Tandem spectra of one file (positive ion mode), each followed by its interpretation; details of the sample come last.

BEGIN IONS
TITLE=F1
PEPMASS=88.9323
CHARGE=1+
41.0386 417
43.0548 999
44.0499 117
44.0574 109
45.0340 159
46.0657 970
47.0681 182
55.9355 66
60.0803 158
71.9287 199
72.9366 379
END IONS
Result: Probably not a sample metabolite as such: iron adduct ion, FeHO2+.

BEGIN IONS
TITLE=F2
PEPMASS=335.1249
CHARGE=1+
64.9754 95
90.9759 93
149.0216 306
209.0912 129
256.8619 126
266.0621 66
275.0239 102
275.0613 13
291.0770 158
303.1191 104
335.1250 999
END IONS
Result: Best ion formula, uncertain: C19H20NaO4+. This scan alone may not settle the call.

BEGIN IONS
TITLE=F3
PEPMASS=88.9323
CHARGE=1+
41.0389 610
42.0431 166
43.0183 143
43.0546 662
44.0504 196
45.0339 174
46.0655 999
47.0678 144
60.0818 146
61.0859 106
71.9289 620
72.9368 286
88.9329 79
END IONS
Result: Probably not a sample metabolite as such: iron adduct ion, FeHO2+.

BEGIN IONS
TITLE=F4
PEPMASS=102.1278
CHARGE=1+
41.0385 102 C3H5+
44.0491 52 C2H6N+
46.0291 75
46.0654 427 C2H8N+
58.0653 999 C3H8N+
72.0805 304 C4H10N+
74.0965 872 C4H12N+
102.1276 471 C6H16N+ precursor
END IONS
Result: [M+H]+ of C6H15N, probably Triethylamine, CCN(CC)CC. Class: Organonitrogen compounds.
Structure candidates for C6H15N [M+H]+, most likely first: Triethylamine, CCN(CC)CC, p=0.80; something else, p=0.20

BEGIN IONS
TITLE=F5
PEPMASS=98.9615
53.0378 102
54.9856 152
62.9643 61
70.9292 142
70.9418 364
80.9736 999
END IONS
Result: Likely inorganic or metal-containing ion.

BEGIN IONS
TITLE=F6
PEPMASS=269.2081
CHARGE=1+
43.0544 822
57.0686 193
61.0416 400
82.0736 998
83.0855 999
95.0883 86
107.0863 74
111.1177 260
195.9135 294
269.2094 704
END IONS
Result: Best ion formula, uncertain: C14H30NaO3+.

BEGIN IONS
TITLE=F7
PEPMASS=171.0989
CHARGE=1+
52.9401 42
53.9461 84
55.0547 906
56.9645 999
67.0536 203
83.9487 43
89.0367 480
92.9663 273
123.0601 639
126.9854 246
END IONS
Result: No annotation.

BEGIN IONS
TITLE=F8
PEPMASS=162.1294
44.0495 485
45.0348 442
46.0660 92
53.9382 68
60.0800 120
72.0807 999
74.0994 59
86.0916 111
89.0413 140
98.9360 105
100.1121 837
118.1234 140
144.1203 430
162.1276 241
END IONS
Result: By mass alone: 100.1121 C6H14N+, 72.0807 C4H10N+, 60.0800 C3H10N+, 44.0495 C2H6N+.

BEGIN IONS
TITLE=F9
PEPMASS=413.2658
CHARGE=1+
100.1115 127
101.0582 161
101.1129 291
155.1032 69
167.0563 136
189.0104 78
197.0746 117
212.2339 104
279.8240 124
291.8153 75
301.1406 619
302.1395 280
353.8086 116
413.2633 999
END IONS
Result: Tentatively Diisooctyl phthalate, CC(C)CCCCCOC(=O)c1ccccc1C(=O)OCCCCCC(C)C or a related isomer (C24H38O4, [M+Na]+).

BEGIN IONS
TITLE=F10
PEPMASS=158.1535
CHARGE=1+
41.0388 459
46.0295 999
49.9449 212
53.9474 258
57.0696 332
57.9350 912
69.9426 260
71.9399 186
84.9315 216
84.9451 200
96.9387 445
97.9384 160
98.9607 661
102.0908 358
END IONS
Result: Ion C9H20NO+, likely [M+H]+ of C9H19NO; structure open. Some main peaks are unassigned, so the spectrum may be mixed.

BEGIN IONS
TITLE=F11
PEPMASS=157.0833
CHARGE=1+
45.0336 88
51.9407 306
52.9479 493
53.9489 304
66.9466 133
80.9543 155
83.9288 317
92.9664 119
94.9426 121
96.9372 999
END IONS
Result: Likely inorganic or metal-containing ion.

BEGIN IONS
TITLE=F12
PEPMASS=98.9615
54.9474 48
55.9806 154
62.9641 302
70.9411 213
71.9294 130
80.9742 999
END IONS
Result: Likely inorganic or metal-containing ion.

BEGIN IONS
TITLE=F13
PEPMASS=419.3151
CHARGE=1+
43.0554 110
57.0706 180 C4H9+
71.0856 999 C5H11+
85.1016 176 C6H13+
121.0298 81
149.0226 420 C8H5O3+
172.1408 94
209.8716 75
237.0738 53
252.9199 50
276.8577 47
278.8430 54
387.1253 53
END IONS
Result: Tentatively Diisononyl phthalate, CC(C)CCCCCCOC(=O)c1ccccc1C(=O)OCCCCCCC(C)C or a related isomer (C26H42O4, [M+H]+). Class: Benzene and substituted derivatives. This scan alone may not settle the call.
Structure candidates for C26H42O4 [M+H]+, most likely first: Diisononyl phthalate, CC(C)CCCCCCOC(=O)c1ccccc1C(=O)OCCCCCCC(C)C, p=0.54; Bis(3,5,5-trimethylhexyl) phthalate, CC(CCOC(=O)c1ccccc1C(=O)OCCC(C)CC(C)(C)C)CC(C)(C)C, p=0.05; bis(2,4-dimethylheptyl) benzene-1,2-dicarboxylate, CCCC(C)CC(C)COC(=O)c1ccccc1C(=O)OCC(C)CC(C)CCC, p=0.03; something else, p=0.38

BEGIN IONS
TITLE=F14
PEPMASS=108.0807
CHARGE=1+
41.0383 27 C3H5+
42.0331 9 C2H4N+
51.0230 29 C4H3+
53.0397 44
55.0420 16
65.0384 72 C5H5+
67.0551 220
80.0497 119 C5H6N+
81.0700 35 C6H9+
92.0484 64 C6H6N+
93.0579 42 C6H7N+•
108.0806 999 C7H10N+ precursor
END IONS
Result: Composition C7H10N+; not identified further. Class: Pyridines and derivatives.

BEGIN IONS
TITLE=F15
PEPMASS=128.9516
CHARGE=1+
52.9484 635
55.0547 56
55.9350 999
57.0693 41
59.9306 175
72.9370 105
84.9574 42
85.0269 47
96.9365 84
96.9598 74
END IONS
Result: Likely inorganic or metal-containing ion.

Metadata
Source: Homo sapiens
Instrument: 6545 Q-TOF LC/MS
Study: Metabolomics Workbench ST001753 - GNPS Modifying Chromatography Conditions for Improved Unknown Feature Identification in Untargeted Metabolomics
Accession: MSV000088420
